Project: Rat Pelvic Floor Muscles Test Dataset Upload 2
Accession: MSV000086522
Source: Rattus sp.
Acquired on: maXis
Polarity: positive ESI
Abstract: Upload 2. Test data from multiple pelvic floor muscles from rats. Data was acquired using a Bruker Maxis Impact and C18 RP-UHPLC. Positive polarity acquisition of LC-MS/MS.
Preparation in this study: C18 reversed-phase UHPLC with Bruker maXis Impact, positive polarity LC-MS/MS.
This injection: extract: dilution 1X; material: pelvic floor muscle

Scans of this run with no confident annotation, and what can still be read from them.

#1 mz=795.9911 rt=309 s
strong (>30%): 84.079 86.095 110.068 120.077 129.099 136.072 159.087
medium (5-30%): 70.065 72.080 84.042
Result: By mass alone: 72.080 C4H10N+, 70.065 C4H8N+.

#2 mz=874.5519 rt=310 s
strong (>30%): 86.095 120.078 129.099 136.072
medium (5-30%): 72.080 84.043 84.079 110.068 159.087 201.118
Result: By mass alone: 72.080 C4H10N+.

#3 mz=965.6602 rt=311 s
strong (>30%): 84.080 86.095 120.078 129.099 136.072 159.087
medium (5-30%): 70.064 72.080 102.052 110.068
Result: By mass alone: 84.080 C5H10N+, 72.080 C4H10N+, 70.064 C4H8N+.

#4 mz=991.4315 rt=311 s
strong (>30%): 86.095 [C5H12N+] 120.078 129.098 136.072 159.087
medium (5-30%): 72.080 [C4H10N+] 84.079 104.050 110.068 201.119
Result: Tentative composition C52H63N8O10S+.
Structure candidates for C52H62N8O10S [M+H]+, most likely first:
CCC(C)C1NC(=O)C(NC(=O)C(Cc2ccccc2)NC(=O)C2CCCN2C(=O)C(N)Cc2ccc(O)cc2)CSC(=O)C(Cc2ccccc2)NC(=O)C(Cc2ccc(O)cc2)NC(=O)CNC1=O 0.15
other 0.85

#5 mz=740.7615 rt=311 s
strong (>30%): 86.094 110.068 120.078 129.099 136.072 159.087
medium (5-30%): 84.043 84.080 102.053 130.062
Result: By mass alone: 84.080 C5H10N+.

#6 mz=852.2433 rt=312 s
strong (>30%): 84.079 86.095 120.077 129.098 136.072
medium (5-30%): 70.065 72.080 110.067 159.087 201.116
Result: By mass alone: 72.080 C4H10N+, 70.065 C4H8N+.

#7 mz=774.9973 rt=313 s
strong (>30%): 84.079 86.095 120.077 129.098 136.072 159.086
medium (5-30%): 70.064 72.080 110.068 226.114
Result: By mass alone: 84.079 C5H10N+, 72.080 C4H10N+, 70.064 C4H8N+.

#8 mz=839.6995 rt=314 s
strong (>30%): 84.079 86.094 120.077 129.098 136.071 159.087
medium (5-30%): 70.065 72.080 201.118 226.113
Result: By mass alone: 72.080 C4H10N+, 70.065 C4H8N+.

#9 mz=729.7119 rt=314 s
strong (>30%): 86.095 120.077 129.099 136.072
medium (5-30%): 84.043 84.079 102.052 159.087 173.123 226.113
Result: By mass alone: 84.043 C4H6NO+.

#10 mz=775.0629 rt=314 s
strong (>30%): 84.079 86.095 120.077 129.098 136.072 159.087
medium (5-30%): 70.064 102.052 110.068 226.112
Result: By mass alone: 70.064 C4H8N+.

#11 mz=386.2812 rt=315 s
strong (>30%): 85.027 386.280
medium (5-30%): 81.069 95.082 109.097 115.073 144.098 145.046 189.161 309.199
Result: By mass alone: 81.069 C6H9+.

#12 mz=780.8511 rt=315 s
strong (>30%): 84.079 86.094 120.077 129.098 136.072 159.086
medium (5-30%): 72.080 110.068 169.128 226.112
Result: By mass alone: 72.080 C4H10N+.

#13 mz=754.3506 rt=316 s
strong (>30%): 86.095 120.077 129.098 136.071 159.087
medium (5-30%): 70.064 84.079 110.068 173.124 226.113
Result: Tentative composition C40H48N7O8+.

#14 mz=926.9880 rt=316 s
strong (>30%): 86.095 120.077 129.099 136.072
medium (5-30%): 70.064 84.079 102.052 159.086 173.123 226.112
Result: By mass alone: 70.064 C4H8N+.

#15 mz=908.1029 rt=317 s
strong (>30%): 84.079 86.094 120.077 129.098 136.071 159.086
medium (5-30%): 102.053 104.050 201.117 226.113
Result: Not annotated.
